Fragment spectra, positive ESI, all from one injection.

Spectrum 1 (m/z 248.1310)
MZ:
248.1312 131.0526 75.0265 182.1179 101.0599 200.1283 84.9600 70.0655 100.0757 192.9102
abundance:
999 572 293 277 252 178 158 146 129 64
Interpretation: Neutral losses: CH4S to 200.1283. Formula candidates: C11H22NO3S+ (73% of fragment height). Top candidate: [M+H]+ of C11H21NO3S. Under C11H22NO3S+: peaks explained: 131.0526 C6H11OS+, 75.0265 C3H7S+. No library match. Retention time: 50 s.

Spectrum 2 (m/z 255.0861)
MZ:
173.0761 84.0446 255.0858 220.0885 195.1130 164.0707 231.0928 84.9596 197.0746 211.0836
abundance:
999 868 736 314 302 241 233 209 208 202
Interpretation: Low-mass fragments fit 84.0446 C4H6NO+. No formula scored well. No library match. Retention time: 54 s.

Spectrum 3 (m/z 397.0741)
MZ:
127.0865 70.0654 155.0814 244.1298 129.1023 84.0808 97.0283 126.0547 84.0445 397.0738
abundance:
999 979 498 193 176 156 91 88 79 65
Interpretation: Low-mass fragments fit 155.0814 C7H11N2O2+, 129.1023 C6H13N2O+, 127.0865 C6H11N2O+, 126.0547 C6H8NO2+, 97.0283 C5H5O2+, 84.0808 C5H10N+, 84.0445 C4H6NO+, 70.0654 C4H8N+. Formula candidates: C14H17N6O4S2+ (91% of fragment height). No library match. Retention time: 20 s.

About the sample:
Organism: Homo sapiens
Acquired on: Q Exactive
Material: saliva
Time: 12:00 h
Extract: 80% methanol
Data set: SEED - Saliva Dataset
